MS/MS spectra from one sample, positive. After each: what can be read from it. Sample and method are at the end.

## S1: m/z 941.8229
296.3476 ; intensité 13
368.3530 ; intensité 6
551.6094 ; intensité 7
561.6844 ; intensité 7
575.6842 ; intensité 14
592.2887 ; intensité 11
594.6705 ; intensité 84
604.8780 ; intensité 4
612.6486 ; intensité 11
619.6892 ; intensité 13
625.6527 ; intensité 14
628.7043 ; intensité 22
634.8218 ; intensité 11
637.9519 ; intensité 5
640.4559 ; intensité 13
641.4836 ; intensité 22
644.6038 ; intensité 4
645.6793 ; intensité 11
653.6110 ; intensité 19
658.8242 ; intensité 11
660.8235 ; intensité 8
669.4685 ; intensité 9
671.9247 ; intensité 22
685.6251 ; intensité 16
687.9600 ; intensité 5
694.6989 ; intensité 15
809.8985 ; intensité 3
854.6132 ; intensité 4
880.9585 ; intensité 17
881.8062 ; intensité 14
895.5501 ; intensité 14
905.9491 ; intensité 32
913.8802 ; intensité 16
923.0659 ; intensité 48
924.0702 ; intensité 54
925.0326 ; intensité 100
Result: Ion formula probably C59H109N2O6+. This ion alone may not settle the call. RT 27.7 min.

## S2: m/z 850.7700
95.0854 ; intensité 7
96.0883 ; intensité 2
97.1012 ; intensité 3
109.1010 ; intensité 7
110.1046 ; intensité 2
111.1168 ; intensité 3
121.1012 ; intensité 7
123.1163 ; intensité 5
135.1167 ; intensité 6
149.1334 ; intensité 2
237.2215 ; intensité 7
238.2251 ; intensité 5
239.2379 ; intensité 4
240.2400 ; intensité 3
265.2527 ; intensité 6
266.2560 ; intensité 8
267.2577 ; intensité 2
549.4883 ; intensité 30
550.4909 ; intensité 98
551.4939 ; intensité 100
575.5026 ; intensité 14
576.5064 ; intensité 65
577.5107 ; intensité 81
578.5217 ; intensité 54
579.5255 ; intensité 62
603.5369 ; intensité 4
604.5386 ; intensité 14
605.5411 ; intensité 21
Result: Ion formula probably C53H102NO6+. What was isolated is the M+2 isotope of that ion. RT 27.6 min.

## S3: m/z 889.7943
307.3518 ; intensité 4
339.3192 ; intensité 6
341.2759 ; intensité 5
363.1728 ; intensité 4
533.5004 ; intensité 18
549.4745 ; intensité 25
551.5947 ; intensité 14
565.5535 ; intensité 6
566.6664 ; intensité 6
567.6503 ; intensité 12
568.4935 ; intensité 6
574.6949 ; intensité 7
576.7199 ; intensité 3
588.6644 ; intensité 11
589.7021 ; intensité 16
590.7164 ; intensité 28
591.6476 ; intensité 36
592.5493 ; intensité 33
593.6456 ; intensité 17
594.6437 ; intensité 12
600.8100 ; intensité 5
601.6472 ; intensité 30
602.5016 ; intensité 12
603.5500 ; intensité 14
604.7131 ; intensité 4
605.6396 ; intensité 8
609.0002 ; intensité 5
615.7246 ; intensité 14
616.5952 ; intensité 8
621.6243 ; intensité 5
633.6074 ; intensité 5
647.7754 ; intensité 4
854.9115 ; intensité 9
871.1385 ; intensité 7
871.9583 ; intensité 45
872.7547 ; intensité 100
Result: Ion formula probably C55H105N2O6+. This ion alone may not settle the call. RT 27.6 min.

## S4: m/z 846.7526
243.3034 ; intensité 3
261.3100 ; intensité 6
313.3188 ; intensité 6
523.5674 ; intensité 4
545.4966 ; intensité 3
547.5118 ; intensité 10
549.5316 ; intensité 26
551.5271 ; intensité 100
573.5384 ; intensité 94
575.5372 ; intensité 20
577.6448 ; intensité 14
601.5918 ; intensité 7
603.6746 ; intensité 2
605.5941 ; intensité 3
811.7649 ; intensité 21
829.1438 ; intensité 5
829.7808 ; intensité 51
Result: Ion formula probably C53H100NO6+. RT 27.4 min.

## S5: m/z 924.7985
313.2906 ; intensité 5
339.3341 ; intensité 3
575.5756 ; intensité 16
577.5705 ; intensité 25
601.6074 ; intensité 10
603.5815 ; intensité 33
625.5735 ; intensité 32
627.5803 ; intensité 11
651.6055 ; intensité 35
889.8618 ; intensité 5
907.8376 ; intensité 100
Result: Ion formula probably C59H106NO6+. RT 27.5 min.

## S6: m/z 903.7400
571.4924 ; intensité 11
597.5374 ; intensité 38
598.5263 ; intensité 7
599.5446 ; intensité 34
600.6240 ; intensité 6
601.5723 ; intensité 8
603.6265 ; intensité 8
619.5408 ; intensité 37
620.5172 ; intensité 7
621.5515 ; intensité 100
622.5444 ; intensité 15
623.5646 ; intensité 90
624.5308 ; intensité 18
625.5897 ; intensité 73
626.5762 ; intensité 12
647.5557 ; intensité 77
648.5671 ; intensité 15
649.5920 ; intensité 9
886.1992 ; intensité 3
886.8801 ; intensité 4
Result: Composition C57H100NaO6+; not identified further. Class: Glycerolipids. A better scan would help confirm this. Confidence 0.94. RT 27.5 min.
Peak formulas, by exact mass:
  m/z 571.4924 C34H67O6+
  m/z 601.5723 C44H73+
  m/z 619.5408 C41H72NaO2+
  m/z 647.5557 C39H76NaO5+
  m/z 649.5920 C45H77O2+

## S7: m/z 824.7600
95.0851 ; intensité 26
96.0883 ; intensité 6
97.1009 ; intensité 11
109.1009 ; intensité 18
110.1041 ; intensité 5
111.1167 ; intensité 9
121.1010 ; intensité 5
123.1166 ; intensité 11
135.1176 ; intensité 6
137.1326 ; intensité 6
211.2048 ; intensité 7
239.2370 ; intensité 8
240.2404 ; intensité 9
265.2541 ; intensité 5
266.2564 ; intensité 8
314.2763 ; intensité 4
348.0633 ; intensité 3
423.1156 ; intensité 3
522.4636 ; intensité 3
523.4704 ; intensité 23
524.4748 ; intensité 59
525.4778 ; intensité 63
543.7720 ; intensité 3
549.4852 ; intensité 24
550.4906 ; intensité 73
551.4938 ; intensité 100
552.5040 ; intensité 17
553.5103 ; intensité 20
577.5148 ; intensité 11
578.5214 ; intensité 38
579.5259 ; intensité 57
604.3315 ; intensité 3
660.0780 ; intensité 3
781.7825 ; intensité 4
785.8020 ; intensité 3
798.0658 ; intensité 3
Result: Ion formula probably C51H100NO6+. What was isolated is the M+2 isotope of that ion. RT 27.6 min.

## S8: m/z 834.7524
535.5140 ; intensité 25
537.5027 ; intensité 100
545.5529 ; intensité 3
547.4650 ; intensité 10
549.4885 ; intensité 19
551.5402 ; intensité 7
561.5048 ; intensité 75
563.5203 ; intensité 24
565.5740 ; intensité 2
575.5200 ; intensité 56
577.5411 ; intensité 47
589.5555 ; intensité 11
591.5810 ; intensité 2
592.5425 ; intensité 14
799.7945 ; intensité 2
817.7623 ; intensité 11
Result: Ion formula probably C52H100NO6+. A better scan would help confirm this. RT 27.5 min.

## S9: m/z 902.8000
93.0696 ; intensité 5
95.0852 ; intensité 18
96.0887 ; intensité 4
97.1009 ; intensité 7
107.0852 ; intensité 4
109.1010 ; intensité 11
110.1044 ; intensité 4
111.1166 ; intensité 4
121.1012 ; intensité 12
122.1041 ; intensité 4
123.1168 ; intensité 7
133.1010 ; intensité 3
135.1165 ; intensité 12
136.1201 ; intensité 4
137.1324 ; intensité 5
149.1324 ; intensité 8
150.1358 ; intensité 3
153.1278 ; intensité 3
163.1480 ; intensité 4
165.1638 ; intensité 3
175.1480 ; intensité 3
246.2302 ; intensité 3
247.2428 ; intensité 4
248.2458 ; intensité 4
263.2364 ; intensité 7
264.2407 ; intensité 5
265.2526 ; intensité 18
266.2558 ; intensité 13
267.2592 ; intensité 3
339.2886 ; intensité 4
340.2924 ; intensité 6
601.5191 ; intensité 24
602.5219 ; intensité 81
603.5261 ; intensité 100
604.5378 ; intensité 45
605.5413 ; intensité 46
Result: Low-mass fragments fit 149.1324 C11H17+, 135.1165 C10H15+, 123.1168 C9H15+, 121.1012 C9H13+, 109.1010 C8H13+, 97.1009 C7H13+, 95.0852 C7H11+. RT 27.7 min.

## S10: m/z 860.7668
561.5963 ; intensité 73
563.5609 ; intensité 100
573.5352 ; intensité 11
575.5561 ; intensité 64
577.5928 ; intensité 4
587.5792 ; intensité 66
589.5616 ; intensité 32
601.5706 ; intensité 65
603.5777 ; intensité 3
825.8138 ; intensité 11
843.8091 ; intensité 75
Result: Ion formula probably C54H102NO6+. RT 27.4 min.

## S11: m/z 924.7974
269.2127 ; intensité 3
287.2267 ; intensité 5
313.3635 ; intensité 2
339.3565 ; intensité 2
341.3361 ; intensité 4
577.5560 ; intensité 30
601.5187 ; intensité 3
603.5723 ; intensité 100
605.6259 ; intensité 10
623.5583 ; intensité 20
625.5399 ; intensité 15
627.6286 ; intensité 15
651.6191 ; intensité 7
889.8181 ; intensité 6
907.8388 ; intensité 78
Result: Ion formula probably C59H106NO6+. RT 27.7 min.
Peak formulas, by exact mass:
  m/z 577.5560 C38H73O3+
  m/z 603.5723 C40H75O3+
  m/z 623.5583 C39H75O5+
  m/z 625.5399 C38H73O6+
  m/z 627.6286 C40H83O4+

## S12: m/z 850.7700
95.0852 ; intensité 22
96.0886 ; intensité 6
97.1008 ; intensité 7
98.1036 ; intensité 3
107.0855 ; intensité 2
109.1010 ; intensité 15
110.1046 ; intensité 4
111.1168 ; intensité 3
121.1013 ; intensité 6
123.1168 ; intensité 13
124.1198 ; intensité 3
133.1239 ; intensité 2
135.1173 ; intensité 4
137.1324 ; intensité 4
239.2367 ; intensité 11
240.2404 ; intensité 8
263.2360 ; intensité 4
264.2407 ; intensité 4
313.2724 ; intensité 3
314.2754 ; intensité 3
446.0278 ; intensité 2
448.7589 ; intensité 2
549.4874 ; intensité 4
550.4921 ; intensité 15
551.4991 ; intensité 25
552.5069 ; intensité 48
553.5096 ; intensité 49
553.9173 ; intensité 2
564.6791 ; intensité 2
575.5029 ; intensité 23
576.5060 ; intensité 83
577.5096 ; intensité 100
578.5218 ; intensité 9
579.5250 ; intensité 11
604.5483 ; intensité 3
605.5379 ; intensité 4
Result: Composition C53H102NO6+; not identified further. What was isolated is the M+2 isotope of that ion. RT 27.8 min.

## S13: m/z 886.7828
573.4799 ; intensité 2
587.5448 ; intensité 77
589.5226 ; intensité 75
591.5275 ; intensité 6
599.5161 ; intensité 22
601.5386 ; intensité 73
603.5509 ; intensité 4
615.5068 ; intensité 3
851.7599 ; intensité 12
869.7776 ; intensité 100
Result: Composition C56H104NO6+; not identified further. A better scan would help confirm this. RT 27.5 min.

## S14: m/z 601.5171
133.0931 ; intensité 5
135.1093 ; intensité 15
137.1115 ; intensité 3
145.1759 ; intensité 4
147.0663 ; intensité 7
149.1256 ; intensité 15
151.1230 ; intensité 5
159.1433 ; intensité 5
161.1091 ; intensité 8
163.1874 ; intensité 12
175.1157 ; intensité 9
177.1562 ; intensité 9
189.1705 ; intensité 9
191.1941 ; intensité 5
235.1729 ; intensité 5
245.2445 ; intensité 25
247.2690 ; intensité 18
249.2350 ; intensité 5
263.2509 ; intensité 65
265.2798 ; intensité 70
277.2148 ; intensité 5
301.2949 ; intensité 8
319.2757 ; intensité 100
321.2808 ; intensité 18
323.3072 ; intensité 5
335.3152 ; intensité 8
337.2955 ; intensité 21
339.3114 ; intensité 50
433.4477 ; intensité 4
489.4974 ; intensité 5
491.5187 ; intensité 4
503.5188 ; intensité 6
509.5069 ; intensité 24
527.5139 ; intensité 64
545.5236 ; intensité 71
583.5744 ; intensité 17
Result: Ion formula probably C39H69O4+. Much of the strong signal is not assigned to this ion. RT 27.7 min.

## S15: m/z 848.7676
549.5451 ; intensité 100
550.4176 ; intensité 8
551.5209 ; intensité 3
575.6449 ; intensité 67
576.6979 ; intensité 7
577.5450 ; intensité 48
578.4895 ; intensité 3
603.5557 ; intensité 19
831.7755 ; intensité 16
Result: Composition C53H102NO6+; not identified further. A better scan would help confirm this. RT 27.6 min.

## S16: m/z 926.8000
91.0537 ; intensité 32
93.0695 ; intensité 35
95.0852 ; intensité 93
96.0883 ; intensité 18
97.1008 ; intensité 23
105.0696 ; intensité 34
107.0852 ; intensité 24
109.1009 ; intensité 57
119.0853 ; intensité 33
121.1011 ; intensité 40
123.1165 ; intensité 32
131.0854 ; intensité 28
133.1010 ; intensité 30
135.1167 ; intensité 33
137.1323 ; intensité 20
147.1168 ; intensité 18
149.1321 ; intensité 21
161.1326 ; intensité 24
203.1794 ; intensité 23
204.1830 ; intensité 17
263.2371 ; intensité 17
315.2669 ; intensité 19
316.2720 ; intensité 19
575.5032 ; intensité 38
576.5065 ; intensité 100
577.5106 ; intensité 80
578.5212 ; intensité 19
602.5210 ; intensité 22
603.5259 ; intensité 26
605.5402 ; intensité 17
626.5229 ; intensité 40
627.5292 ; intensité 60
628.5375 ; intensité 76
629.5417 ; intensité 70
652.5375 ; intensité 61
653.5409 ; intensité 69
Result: Low-mass fragments fit 161.1326 C12H17+, 149.1321 C11H17+, 147.1168 C11H15+, 137.1323 C10H17+, 135.1167 C10H15+, 133.1010 C10H13+, 131.0854 C10H11+, 123.1165 C9H15+, 121.1011 C9H13+, 119.0853 C9H11+, 109.1009 C8H13+, 107.0852 C8H11+, 105.0696 C8H9+, 97.1008 C7H13+, 95.0852 C7H11+, 93.0695 C7H9+, 91.0537 C7H7+. Often a marker: 91.0537 (benzyl or tropylium); isomers are possible. RT 27.5 min.

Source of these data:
Organism or sample type: Homo sapiens
Mass spectrometer: LTQ Velos ETD
Study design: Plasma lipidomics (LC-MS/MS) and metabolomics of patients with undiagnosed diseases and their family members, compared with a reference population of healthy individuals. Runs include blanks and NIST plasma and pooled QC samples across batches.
Method: LC-MS/MS lipidomics, positive mode
Material: blood plasma
Clinical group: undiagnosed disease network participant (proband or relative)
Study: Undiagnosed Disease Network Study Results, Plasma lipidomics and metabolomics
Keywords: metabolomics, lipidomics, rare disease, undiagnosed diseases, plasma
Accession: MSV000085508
